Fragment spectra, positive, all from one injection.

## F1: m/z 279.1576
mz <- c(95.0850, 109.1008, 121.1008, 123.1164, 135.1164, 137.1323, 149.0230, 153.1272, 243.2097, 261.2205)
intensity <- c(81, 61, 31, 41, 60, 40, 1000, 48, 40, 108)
label <- c("C7H11+", "C8H13+", NA, "C9H15+", "C10H15+", "C10H17+", "C8H5O3+", "C10H17O+", NA, NA)
ID: C16H23O4+; most likely C16H22O4 as [M+H]+. No structure assigned. Class: Benzene and substituted derivatives. Confidence 0.94. Elutes at 14.1 min.
Ranked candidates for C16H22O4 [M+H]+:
Dibutyl phthalate, CCCCOC(=O)c1ccccc1C(=O)OCCCC, p=0.30
Diisobutyl phthalate, CC(C)COC(=O)c1ccccc1C(=O)OCC(C)C, p=0.07
MEHP, CCCCC(CC)COC(=O)c1ccccc1C(=O)O, p=0.05
something else, p=0.58

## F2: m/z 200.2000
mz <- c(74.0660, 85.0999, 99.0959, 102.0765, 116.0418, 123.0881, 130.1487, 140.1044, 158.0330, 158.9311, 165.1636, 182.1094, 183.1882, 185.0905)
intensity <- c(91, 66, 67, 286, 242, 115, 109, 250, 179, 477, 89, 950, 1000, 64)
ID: Best ion formula, uncertain: C12H26NO+. Some main peaks are unassigned, so the spectrum may be mixed. Elutes at 14.1 min.

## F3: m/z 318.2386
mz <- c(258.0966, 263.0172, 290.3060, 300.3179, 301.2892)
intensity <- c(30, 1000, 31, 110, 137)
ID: The ion is C18H33NNaO2+. This ion alone may not settle the call. Elutes at 14.2 min.

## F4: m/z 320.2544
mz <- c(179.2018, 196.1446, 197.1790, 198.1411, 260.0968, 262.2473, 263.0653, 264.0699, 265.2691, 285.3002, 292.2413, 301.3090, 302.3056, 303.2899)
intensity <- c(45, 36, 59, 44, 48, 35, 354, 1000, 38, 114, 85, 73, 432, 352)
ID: The ion is C18H35NNaO2+. This ion alone may not settle the call. Elutes at 14.3 min.

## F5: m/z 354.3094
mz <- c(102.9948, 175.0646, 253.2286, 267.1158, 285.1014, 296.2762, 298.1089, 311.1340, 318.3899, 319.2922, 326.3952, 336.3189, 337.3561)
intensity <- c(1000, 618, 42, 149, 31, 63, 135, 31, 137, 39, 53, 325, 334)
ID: Likely siloxane background ion. This scan alone may not settle the call. Confidence 0.93. Elutes at 14.4 min.

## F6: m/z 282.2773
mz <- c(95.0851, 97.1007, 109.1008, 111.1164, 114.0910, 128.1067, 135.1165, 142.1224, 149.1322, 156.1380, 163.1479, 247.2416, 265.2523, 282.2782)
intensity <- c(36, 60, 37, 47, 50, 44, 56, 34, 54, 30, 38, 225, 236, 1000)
label <- c("C7H11+", "C7H13+", "C8H13+", "C8H15+", "C6H12NO+", "C7H14NO+", "C10H15+", "C8H16NO+", "C11H17+", "C9H18NO+", NA, "C18H31+", "C18H33O+", "precursor")
ID: Tentatively the lipid FA 18:1 amide (C18H35NO, [M+H]+). Confidence 0.61. Elutes at 14.4 min.

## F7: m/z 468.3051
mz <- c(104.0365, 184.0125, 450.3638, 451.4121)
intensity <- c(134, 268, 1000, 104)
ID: The ion is C22H47NO7P+. This scan alone may not settle the call. Some main peaks are unassigned, so the spectrum may be mixed. Elutes at 14.4 min.

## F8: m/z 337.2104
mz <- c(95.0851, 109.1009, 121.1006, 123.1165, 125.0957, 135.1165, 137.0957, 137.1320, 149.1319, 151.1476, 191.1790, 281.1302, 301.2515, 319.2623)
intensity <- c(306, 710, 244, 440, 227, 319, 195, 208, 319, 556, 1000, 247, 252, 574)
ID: Low-mass fragments fit 151.1476 C11H19+, 149.1319 C11H17+, 137.1320 C10H17+, 137.0957 C9H13O+, 135.1165 C10H15+, 125.0957 C8H13O+, 123.1165 C9H15+, 121.1006 C9H13+, 109.1009 C8H13+, 95.0851 C7H11+. Elutes at 14.5 min.

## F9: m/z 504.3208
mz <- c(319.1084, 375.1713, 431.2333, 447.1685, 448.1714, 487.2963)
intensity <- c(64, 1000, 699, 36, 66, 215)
label <- c("C17H20O4P+", "C21H28O4P+", "C25H36O4P+", NA, NA, "C29H44O4P+")
ID: Best ion formula, uncertain: C29H47NO4P+. Confidence 0.59. Elutes at 14.5 min.
Ranked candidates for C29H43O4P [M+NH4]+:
CC(C)(C)c1cc2c(c(C(C)(C)C)c1)OP(=O)(O)Oc1c(cc(C(C)(C)C)cc1C(C)(C)C)C2, p=0.47
something else, p=0.53

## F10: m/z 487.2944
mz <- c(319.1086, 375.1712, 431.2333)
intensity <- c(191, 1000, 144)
label <- c("C17H20O4P+", "C21H28O4P+", "C25H36O4P+")
ID: [M+H]+ of C29H43O4P; best candidate, uncertain: CC(C)(C)c1cc2c(c(C(C)(C)C)c1)OP(=O)(O)Oc1c(cc(C(C)(C)C)cc1C(C)(C)C)C2. Confidence 0.54. Elutes at 14.5 min.
Ranked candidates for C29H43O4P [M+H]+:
CC(C)(C)c1cc2c(c(C(C)(C)C)c1)OP(=O)(O)Oc1c(cc(C(C)(C)C)cc1C(C)(C)C)C2, p=0.54
CC(C)(C)c1ccc2c(C(C)(C)C)c1Cc1c(C(C)(C)C)ccc(c1C(C)(C)C)OP(=O)(O)O2, p=0.04
COP1(=O)Oc2c(cc(C(C)(C)C)cc2C(C)(C)C)-c2cc(C(C)(C)C)cc(C(C)(C)C)c2O1, p=0.04
CC(C)(C)c1cc2c(c(C(C)(C)C)c1)Cc1c(cc(C(C)(C)C)cc1C(C)(C)C)OP(=O)(O)O2, p=0.04
something else, p=0.34

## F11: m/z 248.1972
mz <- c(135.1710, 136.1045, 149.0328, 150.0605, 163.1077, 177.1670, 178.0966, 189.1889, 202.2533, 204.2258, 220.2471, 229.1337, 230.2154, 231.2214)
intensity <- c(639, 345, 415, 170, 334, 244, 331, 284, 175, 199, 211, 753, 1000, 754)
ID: Best ion formula, uncertain: C14H27NNaO+. This ion alone may not settle the call. Some main peaks are unassigned, so the spectrum may be mixed. Elutes at 14.6 min.

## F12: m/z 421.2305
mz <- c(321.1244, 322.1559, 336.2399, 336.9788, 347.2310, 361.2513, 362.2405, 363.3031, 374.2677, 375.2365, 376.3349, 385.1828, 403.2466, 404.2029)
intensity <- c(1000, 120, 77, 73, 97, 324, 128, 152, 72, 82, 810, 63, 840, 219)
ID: The ion is C18H39NaO7P+. This scan alone may not settle the call. Elutes at 14.8 min.

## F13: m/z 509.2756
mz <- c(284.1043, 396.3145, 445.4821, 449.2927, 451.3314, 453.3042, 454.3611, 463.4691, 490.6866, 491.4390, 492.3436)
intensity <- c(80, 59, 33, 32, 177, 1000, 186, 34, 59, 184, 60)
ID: Best ion formula, uncertain: C29H43NaO4P+. This ion alone may not settle the call. Elutes at 14.8 min.

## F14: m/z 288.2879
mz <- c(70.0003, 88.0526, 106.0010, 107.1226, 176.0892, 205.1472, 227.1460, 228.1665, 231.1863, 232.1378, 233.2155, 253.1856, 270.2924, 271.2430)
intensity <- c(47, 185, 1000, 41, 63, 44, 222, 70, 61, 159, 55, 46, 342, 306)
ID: Best ion formula, uncertain: C17H38NO2+. Some main peaks are unassigned, so the spectrum may be mixed. Elutes at 14.8 min.

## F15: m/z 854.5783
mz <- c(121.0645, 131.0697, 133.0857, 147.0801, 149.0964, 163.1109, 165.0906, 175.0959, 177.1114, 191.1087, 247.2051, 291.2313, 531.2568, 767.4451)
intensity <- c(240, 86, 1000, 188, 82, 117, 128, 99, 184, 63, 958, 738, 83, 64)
label <- c("C8H9O+", "C6H11O3+", "C6H13O3+", "C10H11O+", "C10H13O+", "C11H15O+", "C10H13O2+", "C8H15O4+", "C8H17O4+", NA, "C17H27O+", "C19H31O2+", NA, NA)
ID: [M+NH4]+ of C43H80O15; a weak lead is CCCCCCCCCc1ccc(OCCOCCOCCOCCOCCOCCOCCOCCOCCOCCOCCOCCOCCOCCO)cc1 or something close to it. Class: Phenol ethers. Confidence 0.51. Elutes at 14.9 min.
Ranked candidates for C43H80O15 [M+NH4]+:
CCCCCCCCCc1ccc(OCCOCCOCCOCCOCCOCCOCCOCCOCCOCCOCCOCCOCCOCCO)cc1, p=0.23
CCC(C)CCC(CC)c1ccc(OCCOCCOCCOCCOCCOCCOCCOCCOCCOCCOCCOCCOCCOCCO)cc1, p=0.04
CCCCCCC(C)(C)c1ccc(OCCOCCOCCOCCOCCOCCOCCOCCOCCOCCOCCOCCOCCOCCO)cc1, p=0.03
something else, p=0.70

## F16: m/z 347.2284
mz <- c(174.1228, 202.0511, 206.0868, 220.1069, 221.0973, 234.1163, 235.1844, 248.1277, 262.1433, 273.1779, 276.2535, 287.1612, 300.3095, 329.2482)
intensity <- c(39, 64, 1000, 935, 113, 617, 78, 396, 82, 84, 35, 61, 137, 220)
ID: Best ion formula, uncertain: C18H32N2NaO3+. This ion alone may not settle the call. Some main peaks are unassigned, so the spectrum may be mixed. Elutes at 14.9 min.

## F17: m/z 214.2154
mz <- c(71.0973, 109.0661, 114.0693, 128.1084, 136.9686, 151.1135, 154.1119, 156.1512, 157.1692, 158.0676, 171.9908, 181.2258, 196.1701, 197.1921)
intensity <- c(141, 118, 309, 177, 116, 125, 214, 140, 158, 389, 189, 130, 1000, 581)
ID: Best ion formula, uncertain: C13H28NO+. This scan alone may not settle the call. Some main peaks are unassigned, so the spectrum may be mixed. Elutes at 14.9 min.

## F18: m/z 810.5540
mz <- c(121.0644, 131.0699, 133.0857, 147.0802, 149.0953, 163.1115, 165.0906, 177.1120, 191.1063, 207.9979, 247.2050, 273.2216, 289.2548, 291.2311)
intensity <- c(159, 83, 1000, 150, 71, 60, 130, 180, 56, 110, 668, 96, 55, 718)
label <- c("C8H9O+", "C6H11O3+", "C6H13O3+", "C10H11O+", "C10H13O+", "C11H15O+", "C10H13O2+", "C8H17O4+", "C12H15O2+", NA, "C17H27O+", "C19H29O+", NA, "C19H31O2+")
ID: [M+NH4]+ of C41H76O14; a weak lead is CCCCCCCCCc1ccc(OCCOCCOCCOCCOCCOCCOCCOCCOCCOCCOCCOCCOCCO)cc1 or something close to it. Class: Phenol ethers. Confidence 0.53. Elutes at 14.9 min.
Ranked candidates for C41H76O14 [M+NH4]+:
CCCCCCCCCc1ccc(OCCOCCOCCOCCOCCOCCOCCOCCOCCOCCOCCOCCOCCO)cc1, p=0.38
CCC(C)CCC(CC)c1ccc(OCCOCCOCCOCCOCCOCCOCCOCCOCCOCCOCCOCCOCCO)cc1, p=0.06
CCCCCCC(C)(C)c1ccc(OCCOCCOCCOCCOCCOCCOCCOCCOCCOCCOCCOCCOCCO)cc1, p=0.05
CCCCCC(C)(CC)c1ccc(OCCOCCOCCOCCOCCOCCOCCOCCOCCOCCOCCOCCOCCO)cc1, p=0.04
something else, p=0.47

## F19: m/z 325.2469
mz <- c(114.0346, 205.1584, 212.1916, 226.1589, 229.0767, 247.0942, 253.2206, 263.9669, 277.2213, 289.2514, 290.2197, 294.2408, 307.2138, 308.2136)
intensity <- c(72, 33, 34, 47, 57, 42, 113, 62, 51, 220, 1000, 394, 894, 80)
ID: Best ion formula, uncertain: C18H33N2O3+. This scan alone may not settle the call. Elutes at 15.0 min.

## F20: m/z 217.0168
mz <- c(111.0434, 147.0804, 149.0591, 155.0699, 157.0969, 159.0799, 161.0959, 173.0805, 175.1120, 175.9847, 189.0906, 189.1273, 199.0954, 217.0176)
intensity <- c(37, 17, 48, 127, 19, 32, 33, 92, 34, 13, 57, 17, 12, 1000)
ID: Not annotated. Elutes at 15.0 min.

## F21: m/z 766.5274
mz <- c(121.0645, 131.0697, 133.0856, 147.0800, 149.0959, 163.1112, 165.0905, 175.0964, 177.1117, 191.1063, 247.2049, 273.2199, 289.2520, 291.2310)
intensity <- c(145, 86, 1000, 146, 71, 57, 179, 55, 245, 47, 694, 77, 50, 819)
label <- c("C8H9O+", "C6H11O3+", "C6H13O3+", "C10H11O+", "C10H13O+", "C11H15O+", "C10H13O2+", "C8H15O4+", "C8H17O4+", "C12H15O2+", "C17H27O+", "C19H29O+", "C20H33O+", "C19H31O2+")
ID: [M+NH4]+ of C39H72O13; a weak lead is CCCCCCCCCc1ccc(OCCOCCOCCOCCOCCOCCOCCOCCOCCOCCOCCOCCO)cc1 or something close to it. Confidence 0.53. Elutes at 15.1 min.
Ranked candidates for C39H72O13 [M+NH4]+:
CCCCCCCCCc1ccc(OCCOCCOCCOCCOCCOCCOCCOCCOCCOCCOCCOCCO)cc1, p=0.36
CCC(C)CCC(CC)c1ccc(OCCOCCOCCOCCOCCOCCOCCOCCOCCOCCOCCOCCO)cc1, p=0.04
CCCCCCC(C)(C)c1ccc(OCCOCCOCCOCCOCCOCCOCCOCCOCCOCCOCCOCCO)cc1, p=0.03
something else, p=0.57

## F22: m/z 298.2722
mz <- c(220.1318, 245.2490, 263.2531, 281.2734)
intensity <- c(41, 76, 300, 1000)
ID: Best ion formula, uncertain: C18H36NO2+. Elutes at 15.2 min.

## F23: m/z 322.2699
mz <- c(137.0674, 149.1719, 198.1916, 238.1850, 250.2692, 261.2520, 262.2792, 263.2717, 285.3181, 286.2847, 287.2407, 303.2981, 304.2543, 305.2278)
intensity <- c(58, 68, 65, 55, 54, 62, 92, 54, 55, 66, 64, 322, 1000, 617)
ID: The ion is C18H37NNaO2+. This ion alone may not settle the call. Elutes at 15.2 min.

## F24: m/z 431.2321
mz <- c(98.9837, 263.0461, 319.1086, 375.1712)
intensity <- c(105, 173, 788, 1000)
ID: Mass differences fit C4H8 to 375.1712. Ranked ion formulas (unconfirmed): C25H36O4P+ (81% of fragment height). Elutes at 15.3 min.

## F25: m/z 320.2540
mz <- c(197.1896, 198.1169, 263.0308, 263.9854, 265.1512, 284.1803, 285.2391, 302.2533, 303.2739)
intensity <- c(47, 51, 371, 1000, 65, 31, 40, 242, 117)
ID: Best ion formula, uncertain: C18H35NNaO2+. This ion alone may not settle the call. Elutes at 15.4 min.

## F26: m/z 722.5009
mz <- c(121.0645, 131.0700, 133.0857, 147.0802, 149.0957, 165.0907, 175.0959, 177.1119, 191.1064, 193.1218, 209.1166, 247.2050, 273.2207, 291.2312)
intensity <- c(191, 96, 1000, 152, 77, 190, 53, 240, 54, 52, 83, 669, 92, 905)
label <- c("C8H9O+", "C6H11O3+", "C6H13O3+", "C10H11O+", "C10H13O+", "C10H13O2+", "C8H15O4+", "C8H17O4+", "C12H15O2+", "C12H17O2+", "C12H17O3+", "C17H27O+", "C19H29O+", "C19H31O2+")
ID: [M+NH4]+ of C37H68O12; a weak lead is CCCCCCCCCc1ccc(OCCOCCOCCOCCOCCOCCOCCOCCOCCOCCOCCO)cc1 or something close to it. Class: Phenol ethers. Confidence 0.53. Elutes at 15.4 min.
Ranked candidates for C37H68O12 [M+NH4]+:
CCCCCCCCCc1ccc(OCCOCCOCCOCCOCCOCCOCCOCCOCCOCCOCCO)cc1, p=0.39
CCCCCCC(C)(C)c1ccc(OCCOCCOCCOCCOCCOCCOCCOCCOCCOCCOCCO)cc1, p=0.05
CCC(C)CCC(CC)c1ccc(OCCOCCOCCOCCOCCOCCOCCOCCOCCOCCOCCO)cc1, p=0.05
CCCCCC(C)(CC)c1ccc(OCCOCCOCCOCCOCCOCCOCCOCCOCCOCCOCCO)cc1, p=0.04
something else, p=0.47

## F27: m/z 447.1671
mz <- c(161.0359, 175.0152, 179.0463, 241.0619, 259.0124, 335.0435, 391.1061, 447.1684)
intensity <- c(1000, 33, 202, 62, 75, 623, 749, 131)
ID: Mass differences fit C4H8 to 391.1061. Ranked ion formulas (unconfirmed): C20H33O7P2+ (100% of fragment height); C25H29NaO4P+ (100% of fragment height). Elutes at 15.4 min.

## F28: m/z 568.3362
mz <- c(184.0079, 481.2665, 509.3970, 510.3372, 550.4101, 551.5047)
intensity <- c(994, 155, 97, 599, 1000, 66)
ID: The ion is C30H51NO7P+. This scan alone may not settle the call. Elutes at 15.5 min.

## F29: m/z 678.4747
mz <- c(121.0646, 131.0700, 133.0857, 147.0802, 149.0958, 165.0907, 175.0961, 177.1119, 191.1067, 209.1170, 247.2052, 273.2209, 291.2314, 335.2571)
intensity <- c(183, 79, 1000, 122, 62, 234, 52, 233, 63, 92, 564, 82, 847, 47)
label <- c("C8H9O+", "C6H11O3+", "C6H13O3+", "C10H11O+", "C10H13O+", "C10H13O2+", "C8H15O4+", "C8H17O4+", "C12H15O2+", "C12H17O3+", "C17H27O+", "C19H29O+", "C19H31O2+", "C21H35O3+")
ID: [M+NH4]+ of C35H64O11; a weak lead is CCCCCCCCCc1ccc(OCCOCCOCCOCCOCCOCCOCCOCCOCCOCCO)cc1 or something close to it. Class: Phenol ethers. Confidence 0.53. Elutes at 15.5 min.
Ranked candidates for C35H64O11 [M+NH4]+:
CCCCCCCCCc1ccc(OCCOCCOCCOCCOCCOCCOCCOCCOCCOCCO)cc1, p=0.34
CC(C)CC(C)CC(C)c1ccc(OCCOCCOCCOCCOCCOCCOCCOCCOCCOCCO)cc1, p=0.06
CCC(C)CCC(CC)c1ccc(OCCOCCOCCOCCOCCOCCOCCOCCOCCOCCO)cc1, p=0.06
CCCCCCC(C)(C)c1ccc(OCCOCCOCCOCCOCCOCCOCCOCCOCCOCCO)cc1, p=0.04
CC(C)CCCCCCc1ccc(OCCOCCOCCOCCOCCOCCOCCOCCOCCOCCO)cc1, p=0.03
something else, p=0.47

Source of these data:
Sample origin: Homo sapiens
Acquired on: LTQ Orbitrap Velos
Method: lipidomics, positive mode
Material: Calu-3 2B4 cells
Treatment: MERS-CoV delta35 mutant infection
Time: 3 hours
Project: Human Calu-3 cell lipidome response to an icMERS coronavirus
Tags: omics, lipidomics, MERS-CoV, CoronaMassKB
